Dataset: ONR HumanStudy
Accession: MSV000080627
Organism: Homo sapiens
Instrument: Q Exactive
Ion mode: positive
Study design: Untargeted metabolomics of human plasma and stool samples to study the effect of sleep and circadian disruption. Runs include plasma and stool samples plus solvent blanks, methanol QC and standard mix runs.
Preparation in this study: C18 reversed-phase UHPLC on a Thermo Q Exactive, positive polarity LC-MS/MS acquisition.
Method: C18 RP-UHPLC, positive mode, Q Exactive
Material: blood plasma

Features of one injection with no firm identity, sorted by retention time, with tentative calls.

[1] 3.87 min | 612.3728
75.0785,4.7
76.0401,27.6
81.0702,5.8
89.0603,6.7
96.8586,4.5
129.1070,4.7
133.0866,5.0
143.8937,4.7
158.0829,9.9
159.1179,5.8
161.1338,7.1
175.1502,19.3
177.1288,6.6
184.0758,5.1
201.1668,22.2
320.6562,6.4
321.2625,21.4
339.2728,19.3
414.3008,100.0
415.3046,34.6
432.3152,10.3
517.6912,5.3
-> Ion C32H54NO10+, likely [M+H]+ of C32H53NO10; structure open. Confidence 0.85.
Structure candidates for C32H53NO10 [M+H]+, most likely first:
- CC(CCC(=O)NCC(=O)O)C1CCC2C3C(O)CC4CC(OC5OC(CO)C(O)C(O)C5O)CCC4(C)C3CCC12C (in silico): 8%
- CC(CCC(=O)NCC(=O)O)C1CCC2C3CCC4CC(OC5OC(CO)C(O)C(O)C5O)CCC4(C)C3CC(O)C12C: 5%
- other: 87%
Peaks:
- 414.3008: C26H40NO3+
- 321.2625: C17H37O5+
- 184.0758: C12H10NO+
- 159.1179: C12H15+
- 133.0866: C6H13O3+
- 89.0603: C4H9O2+
- 81.0702: C6H9+
- 76.0401: C2H6NO2+

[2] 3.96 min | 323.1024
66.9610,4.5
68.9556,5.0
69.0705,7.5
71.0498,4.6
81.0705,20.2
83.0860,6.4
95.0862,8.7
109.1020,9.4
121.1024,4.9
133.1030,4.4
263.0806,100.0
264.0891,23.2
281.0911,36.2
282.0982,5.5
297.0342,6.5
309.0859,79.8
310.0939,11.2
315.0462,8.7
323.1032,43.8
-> [M+H]+ of C18H14N2O4; best candidate, uncertain: COC(=O)c1cc2c([nH]c3ccccc32)c(-c2ccc(CO)o2)n1. Confidence 0.59.
Structure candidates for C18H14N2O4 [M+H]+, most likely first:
- COC(=O)c1cc2c([nH]c3ccccc32)c(-c2ccc(CO)o2)n1: 59%
- other: 41%
Peaks:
- 323.1032: C18H15N2O4+ precursor
- 310.0939: C17H14N2O4+•
- 309.0859: C17H13N2O4+ (CH2 lost)
- 281.0911: C16H13N2O3+ (C2H2O lost)
- 264.0891: C16H12N2O2+•
- 263.0806: C16H11N2O2+ (C2H4O2 lost)
- 81.0705: C6H9+
- 71.0498: C4H7O+

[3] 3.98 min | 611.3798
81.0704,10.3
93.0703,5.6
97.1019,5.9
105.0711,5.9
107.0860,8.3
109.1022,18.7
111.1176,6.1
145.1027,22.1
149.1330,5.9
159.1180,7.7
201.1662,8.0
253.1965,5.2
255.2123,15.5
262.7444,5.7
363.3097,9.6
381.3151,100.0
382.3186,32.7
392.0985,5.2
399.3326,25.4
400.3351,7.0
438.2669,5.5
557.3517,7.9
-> Best ion formula, uncertain: C33H55O10+. Confidence 0.53.
Peaks:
- 381.3151: C27H41O+
- 363.3097: C20H43O5+
- 255.2123: C19H27+
- 253.1965: C19H25+
- 149.1330: C11H17+
- 111.1176: C8H15+
- 109.1022: C8H13+
- 107.0860: C8H11+
- 97.1019: C7H13+
- 93.0703: C7H9+
- 81.0704: C6H9+

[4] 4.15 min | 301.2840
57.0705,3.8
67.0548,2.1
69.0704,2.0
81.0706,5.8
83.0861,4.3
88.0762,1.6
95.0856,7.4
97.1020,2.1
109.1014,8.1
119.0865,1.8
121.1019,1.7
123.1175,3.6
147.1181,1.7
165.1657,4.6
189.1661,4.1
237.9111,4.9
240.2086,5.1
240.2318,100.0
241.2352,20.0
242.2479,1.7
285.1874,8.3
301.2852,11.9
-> Likely lauramidopropyl dimethylamine oxide, CCCCCCCCCCCC(=O)NCCC[N+](C)(C)[O-] or a close isomer (C17H36N2O2, [M+H]+). Class: Fatty Acyls. Confidence 0.73.
Structure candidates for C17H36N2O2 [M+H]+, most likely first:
- lauramidopropyl dimethylamine oxide, CCCCCCCCCCCC(=O)NCCC[N+](C)(C)[O-]: 73%
- other: 27%
Peaks:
- 301.2852: C17H37N2O2+ precursor
- 240.2318: C15H30NO+ (C2H7NO lost)
- 109.1014: C8H13+
- 95.0856: C7H11+
- 83.0861: C6H11+
- 81.0706: C6H9+

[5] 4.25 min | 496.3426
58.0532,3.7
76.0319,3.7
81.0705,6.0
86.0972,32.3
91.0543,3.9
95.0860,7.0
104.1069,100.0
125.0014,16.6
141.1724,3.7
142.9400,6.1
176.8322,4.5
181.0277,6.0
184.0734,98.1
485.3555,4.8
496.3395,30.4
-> The ion is C24H51NO7P+. This scan alone may not settle the call. Confidence 0.92.
Peaks:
- 496.3395: C24H51NO7P+ precursor
- 184.0734: C5H15NO4P+
- 104.1069: C5H14NO+
- 95.0860: C7H11+
- 86.0972: C5H12N+
- 81.0705: C6H9+

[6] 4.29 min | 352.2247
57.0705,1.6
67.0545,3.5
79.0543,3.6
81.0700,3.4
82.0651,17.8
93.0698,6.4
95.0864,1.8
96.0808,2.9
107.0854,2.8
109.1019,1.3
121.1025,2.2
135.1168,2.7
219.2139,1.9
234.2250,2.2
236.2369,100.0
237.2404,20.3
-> The ion is C16H35NO5P+.

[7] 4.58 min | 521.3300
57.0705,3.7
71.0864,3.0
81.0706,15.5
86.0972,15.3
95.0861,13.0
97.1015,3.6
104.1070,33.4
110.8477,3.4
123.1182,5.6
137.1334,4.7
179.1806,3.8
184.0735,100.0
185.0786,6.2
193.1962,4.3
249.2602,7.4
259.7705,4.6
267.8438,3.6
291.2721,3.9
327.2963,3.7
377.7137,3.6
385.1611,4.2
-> Fragments with one fitting formula: 104.1070 C5H14NO+, 95.0861 C7H11+, 86.0972 C5H12N+, 81.0706 C6H9+. Often a marker: 104.1070 (choline); isomers are possible. No confident formula. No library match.

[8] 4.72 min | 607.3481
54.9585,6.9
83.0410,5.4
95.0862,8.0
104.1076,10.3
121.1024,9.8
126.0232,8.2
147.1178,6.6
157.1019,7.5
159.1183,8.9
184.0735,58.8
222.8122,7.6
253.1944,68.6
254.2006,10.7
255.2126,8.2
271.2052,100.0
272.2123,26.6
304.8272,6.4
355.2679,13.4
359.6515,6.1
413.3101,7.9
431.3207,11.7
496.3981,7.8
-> Fragments with one fitting formula: 157.1019 C12H13+, 147.1178 C11H15+, 104.1076 C5H14NO+, 95.0862 C7H11+. No confident formula. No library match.

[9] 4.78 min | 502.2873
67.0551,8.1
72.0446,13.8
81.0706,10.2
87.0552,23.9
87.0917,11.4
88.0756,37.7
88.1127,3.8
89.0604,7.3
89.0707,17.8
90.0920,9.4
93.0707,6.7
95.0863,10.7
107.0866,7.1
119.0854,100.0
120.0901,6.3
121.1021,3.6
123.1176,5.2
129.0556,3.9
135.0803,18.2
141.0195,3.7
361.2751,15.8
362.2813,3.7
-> Fragments with one fitting formula: 123.1176 C9H15+, 119.0854 C9H11+, 107.0866 C8H11+, 95.0863 C7H11+, 93.0707 C7H9+, 90.0920 C4H12NO+, 89.0707 C3H9N2O+, 89.0604 C4H9O2+, 88.0756 C4H10NO+, 87.0917 C4H11N2+, 87.0552 C3H7N2O+, 81.0706 C6H9+, 72.0446 C3H6NO+, 67.0551 C5H7+. No confident formula. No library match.

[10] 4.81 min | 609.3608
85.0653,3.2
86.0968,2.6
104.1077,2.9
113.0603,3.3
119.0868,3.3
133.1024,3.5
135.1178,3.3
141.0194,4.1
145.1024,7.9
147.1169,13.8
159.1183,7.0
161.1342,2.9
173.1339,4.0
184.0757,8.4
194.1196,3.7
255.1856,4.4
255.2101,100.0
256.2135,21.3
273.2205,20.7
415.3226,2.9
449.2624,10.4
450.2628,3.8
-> Ion C33H53O10+, likely [M+H]+ of C33H52O10; structure open. This scan alone may not settle the call. Confidence 0.90.
Peaks:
- 273.2205: C19H29O+
- 255.2101: C19H27+
- 147.1169: C11H15+
- 141.0194: C6H5O4+

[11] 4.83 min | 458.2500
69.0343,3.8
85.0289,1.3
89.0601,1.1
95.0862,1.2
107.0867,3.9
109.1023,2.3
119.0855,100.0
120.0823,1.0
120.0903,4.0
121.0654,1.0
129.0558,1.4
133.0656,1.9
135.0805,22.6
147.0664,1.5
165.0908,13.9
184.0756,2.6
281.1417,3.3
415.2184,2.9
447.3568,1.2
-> Fragments with one fitting formula: 119.0855 C9H11+. Ranked ion formulas (unconfirmed): C21H36N3O8+ (score 0.13, explains 92%). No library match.

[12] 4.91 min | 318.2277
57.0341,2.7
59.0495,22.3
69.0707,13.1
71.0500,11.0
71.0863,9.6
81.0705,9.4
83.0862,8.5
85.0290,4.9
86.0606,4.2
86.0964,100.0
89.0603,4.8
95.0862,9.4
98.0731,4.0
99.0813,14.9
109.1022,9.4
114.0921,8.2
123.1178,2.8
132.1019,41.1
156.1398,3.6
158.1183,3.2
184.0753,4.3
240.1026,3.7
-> Ion C16H32NO5+, likely [M+H]+ of C16H31NO5; structure open. Confidence 0.77.
Peaks:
- 132.1019: C6H14NO2+
- 114.0921: C6H12NO+
- 109.1022: C8H13+
- 99.0813: C6H11O+
- 95.0862: C7H11+
- 89.0603: C4H9O2+
- 86.0964: C5H12N+
- 86.0606: C4H8NO+
- 85.0290: C4H5O2+
- 83.0862: C6H11+
- 81.0705: C6H9+
- 71.0863: C5H11+
- 71.0500: C4H7O+
- 69.0707: C5H9+
- 59.0495: C3H7O+

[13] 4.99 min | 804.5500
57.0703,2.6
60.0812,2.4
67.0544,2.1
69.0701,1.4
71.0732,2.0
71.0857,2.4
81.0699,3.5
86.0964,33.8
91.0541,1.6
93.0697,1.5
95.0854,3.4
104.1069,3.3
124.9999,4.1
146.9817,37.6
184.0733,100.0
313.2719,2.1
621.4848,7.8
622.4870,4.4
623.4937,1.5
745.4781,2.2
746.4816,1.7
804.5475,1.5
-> Best ion formula, uncertain: C44H80NNaO8P+. Confidence 0.88.
Peaks:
- 804.5475: C44H80NNaO8P+ precursor
- 146.9817: C2H5NaO4P+
- 86.0964: C5H12N+

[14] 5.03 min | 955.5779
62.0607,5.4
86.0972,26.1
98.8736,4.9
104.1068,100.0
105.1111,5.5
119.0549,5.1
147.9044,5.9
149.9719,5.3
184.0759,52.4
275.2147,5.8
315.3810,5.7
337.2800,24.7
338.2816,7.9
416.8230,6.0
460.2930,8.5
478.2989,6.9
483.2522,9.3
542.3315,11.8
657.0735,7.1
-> Probably LPE 18:2, C23H44NO7P, as [2M+H]+. Another ion of the same compound would help confirm this. Confidence 0.76.
Peaks:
- 542.3315: C28H48NO9+
- 184.0759: C12H10NO+
- 104.1068: C5H14NO+
- 86.0972: C5H12N+
- 62.0607: C2H8NO+

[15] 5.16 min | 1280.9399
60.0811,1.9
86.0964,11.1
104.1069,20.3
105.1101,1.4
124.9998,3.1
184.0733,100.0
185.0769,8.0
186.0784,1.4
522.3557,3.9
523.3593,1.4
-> Fragments with one fitting formula: 104.1069 C5H14NO+, 86.0964 C5H12N+. Often a marker: 104.1069 (choline); isomers are possible. No confident formula. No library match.
